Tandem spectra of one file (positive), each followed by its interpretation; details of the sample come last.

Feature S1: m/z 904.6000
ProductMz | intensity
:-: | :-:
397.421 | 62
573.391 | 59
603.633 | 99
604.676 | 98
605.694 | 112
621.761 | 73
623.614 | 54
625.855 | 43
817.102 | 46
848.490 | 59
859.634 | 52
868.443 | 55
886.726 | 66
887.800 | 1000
Best ion formula, uncertain: C47H87NO13P+. Some main peaks are unassigned, so the spectrum may be mixed. Observed at 2839 s.

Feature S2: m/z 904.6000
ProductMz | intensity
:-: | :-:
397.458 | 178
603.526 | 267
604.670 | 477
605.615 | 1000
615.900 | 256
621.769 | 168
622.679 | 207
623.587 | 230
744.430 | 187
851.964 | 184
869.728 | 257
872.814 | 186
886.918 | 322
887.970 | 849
Best ion formula, uncertain: C47H87NO13P+. Some main peaks are unassigned, so the spectrum may be mixed. Observed at 2900 s.

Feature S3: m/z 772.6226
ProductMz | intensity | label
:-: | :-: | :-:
97.102 | 91 | C7H13+
111.118 | 53 | C8H15+
117.092 | 106 | C6H13O2+
131.071 | 50 | C6H11O3+
133.087 | 1000 | C6H13O3+
177.114 | 267 | C8H17O4+
184.075 | 67 | 
Tentatively CCCCCCCCCCCCCCCCCCOCCOCCOCCOCCOCCOCCOCCOCCOCCOCCOCCO or a related isomer (C40H82O12, [M+NH4]+). Likely class: Organooxygen compounds. Observed at 2901 s.
Ranked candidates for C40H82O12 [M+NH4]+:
CCCCCCCCCCCCCCCCCCOCCOCCOCCOCCOCCOCCOCCOCCOCCOCCOCCO (0.36)
other (0.64)

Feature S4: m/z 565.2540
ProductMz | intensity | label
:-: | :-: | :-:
159.082 | 116 | C11H11O+
215.145 | 383 | C15H19O+
223.054 | 653 | C11H12O3P+
271.208 | 510 | C19H27O+
279.117 | 709 | 
282.282 | 115 | 
299.309 | 85 | 
310.314 | 101 | 
335.180 | 302 | 
377.096 | 208 | C15H23O7P2+
397.067 | 83 | C17H19O7P2+
453.128 | 520 | C21H27O7P2+
509.190 | 1000 | C25H35O7P2+
565.253 | 723 | precursor
Best ion formula, uncertain: C29H43O7P2+. Observed at 2862 s.

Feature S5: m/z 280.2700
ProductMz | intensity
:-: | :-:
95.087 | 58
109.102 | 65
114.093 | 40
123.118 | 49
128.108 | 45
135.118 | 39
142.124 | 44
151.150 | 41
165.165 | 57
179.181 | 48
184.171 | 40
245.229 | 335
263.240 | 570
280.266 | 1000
Not annotated. Observed at 2871 s.

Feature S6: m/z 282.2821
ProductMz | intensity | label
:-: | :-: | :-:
95.087 | 91 | C7H11+
97.102 | 146 | C7H13+
100.077 | 63 | C5H10NO+
109.102 | 68 | C8H13+
111.118 | 103 | C8H15+
114.093 | 116 | C6H12NO+
128.108 | 91 | C7H14NO+
135.118 | 109 | C10H15+
142.124 | 70 | C8H16NO+
149.134 | 91 | C11H17+
163.150 | 59 | 
247.245 | 307 | C18H31+
265.255 | 286 | C18H33O+
282.282 | 1000 | precursor
A weak lead: FA 18:1 amide, C18H35NO, [M+H]+. Observed at 2889 s.

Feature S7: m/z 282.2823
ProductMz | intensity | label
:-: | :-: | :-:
95.087 | 90 | C7H11+
97.102 | 144 | C7H13+
100.077 | 74 | C5H10NO+
109.102 | 76 | C8H13+
111.118 | 101 | C8H15+
114.093 | 116 | C6H12NO+
121.102 | 60 | C9H13+
128.108 | 90 | C7H14NO+
135.118 | 101 | C10H15+
142.124 | 67 | C8H16NO+
149.134 | 92 | C11H17+
247.245 | 298 | C18H31+
265.255 | 294 | C18H33O+
282.282 | 1000 | precursor
A weak lead: FA 18:1 amide, C18H35NO, [M+H]+. Observed at 2826 s.

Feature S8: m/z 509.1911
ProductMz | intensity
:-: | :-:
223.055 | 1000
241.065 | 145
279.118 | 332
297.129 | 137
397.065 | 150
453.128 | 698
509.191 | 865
Likely metal adduct ion. Observed at 2885 s.

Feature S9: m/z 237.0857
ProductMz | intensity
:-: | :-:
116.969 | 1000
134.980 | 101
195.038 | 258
Reads as calcium adduct ion (CaC8H21O3S+). Observed at 2870 s.

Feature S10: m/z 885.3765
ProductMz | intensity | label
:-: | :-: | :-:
91.055 | 148 | C7H7+
119.087 | 1000 | C9H11+
377.059 | 97 | 
455.107 | 90 | 
495.139 | 101 | 
571.171 | 151 | 
611.203 | 72 | 
649.219 | 420 | 
689.251 | 604 | 
729.282 | 168 | C41H47O8P2+
767.297 | 465 | 
807.330 | 474 | C47H53O8P2+
885.377 | 241 | precursor
Ion C53H59O8P2+, likely [M+H]+ of C53H58O8P2; structure open. Observed at 2852 s.
Ranked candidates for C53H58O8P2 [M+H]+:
CC(C)(c1ccccc1)c1ccc(OP2(=O)OCC3(CO2)COP(=O)(Oc2ccc(C(C)(C)c4ccccc4)cc2C(C)(C)c2ccccc2)OC3)c(C(C)(C)c2ccccc2)c1 (0.41)
other (0.59)

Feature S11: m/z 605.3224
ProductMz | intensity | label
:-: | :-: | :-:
159.033 | 44 | 
215.115 | 103 | 
223.020 | 80 | 
241.068 | 115 | 
243.144 | 57 | 
271.212 | 432 | 
279.081 | 432 | 
297.099 | 161 | 
335.172 | 1000 | 
353.204 | 52 | 
437.126 | 58 | 
493.174 | 232 | 
549.259 | 645 | C29H43O6P2+
Likely Bis (2,4-di-tert-butylphenyl) pentaerythritol diphosphite, CC(C)(C)c1ccc(OP2OCC3(CO2)COP(Oc2ccc(C(C)(C)C)cc2C(C)(C)C)OC3)c(C(C)(C)C)c1 (C33H50O6P2, [M+H]+). Likely class: Benzene and substituted derivatives. This scan alone may not settle the call. Observed at 2875 s.
Ranked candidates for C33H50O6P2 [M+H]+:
Bis (2,4-di-tert-butylphenyl) pentaerythritol diphosphite, CC(C)(C)c1ccc(OP2OCC3(CO2)COP(Oc2ccc(C(C)(C)C)cc2C(C)(C)C)OC3)c(C(C)(C)C)c1 (0.73)
other (0.27)

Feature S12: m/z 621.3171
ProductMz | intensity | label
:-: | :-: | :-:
241.211 | 80 | 
271.232 | 125 | C16H31O3+
279.117 | 51 | 
335.187 | 184 | 
433.214 | 130 | 
453.169 | 48 | 
509.251 | 415 | 
565.291 | 1000 | C30H47O6P2+
Ion C33H51O7P2+, likely [M+H]+ of C33H50O7P2; structure open. Likely class: Benzene and substituted derivatives. This scan alone may not settle the call. Observed at 2842 s.
Ranked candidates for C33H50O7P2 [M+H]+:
CC(C)(C)c1ccc(OP2OCC3(CO2)COP(=O)(Oc2ccc(C(C)(C)C)cc2C(C)(C)C)OC3)c(C(C)(C)C)c1 (0.29)
CC(C)(C)c1ccc(OP2(=O)OCC3(CO2)COP(=O)(c2ccc(C(C)(C)C)cc2C(C)(C)C)OC3)c(C(C)(C)C)c1 (in silico) (0.03)
other (0.68)

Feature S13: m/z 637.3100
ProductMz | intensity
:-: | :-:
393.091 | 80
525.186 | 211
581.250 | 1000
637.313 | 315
Losses from the precursor: C4H8 to 581.250. Tentative formulas, best first: C29H49O15+ (score 0.30, explains 100%). Observed at 2844 s.

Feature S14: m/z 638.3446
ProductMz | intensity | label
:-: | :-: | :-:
311.371 | 61 | C22H47+
526.290 | 46 | C27H46NO5P2+
581.321 | 159 | C31H51O6P2+
582.298 | 1000 | 
621.342 | 927 | 
Best ion formula, uncertain: C33H54NO7P2+. This ion alone may not settle the call. Observed at 2842 s.

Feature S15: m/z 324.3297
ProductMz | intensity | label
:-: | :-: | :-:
95.087 | 208 | C7H11+
97.102 | 337 | C7H13+
109.102 | 167 | C8H13+
111.118 | 229 | C8H15+
114.093 | 283 | C6H12NO+
128.108 | 233 | C7H14NO+
135.118 | 210 | C10H15+
139.113 | 150 | C9H15O+
142.124 | 144 | C8H16NO+
149.134 | 191 | C11H17+
163.150 | 162 | C12H19+
289.292 | 304 | C21H37+
307.303 | 214 | C21H39O+
324.330 | 1000 | precursor
Ion C21H42NO+, likely [M+H]+ of C21H41NO; structure open. Likely class: Fatty Acyls. Observed at 2830 s.

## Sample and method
Species: Mus musculus
Mass spectrometer: LTQ Orbitrap Velos
Preparation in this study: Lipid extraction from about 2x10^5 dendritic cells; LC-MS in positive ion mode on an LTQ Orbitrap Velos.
Sample metadata: treatment: untreated; material: dendritic cells; method: lipidomics, positive mode, LTQ Orbitrap Velos; time: 0 h
Project: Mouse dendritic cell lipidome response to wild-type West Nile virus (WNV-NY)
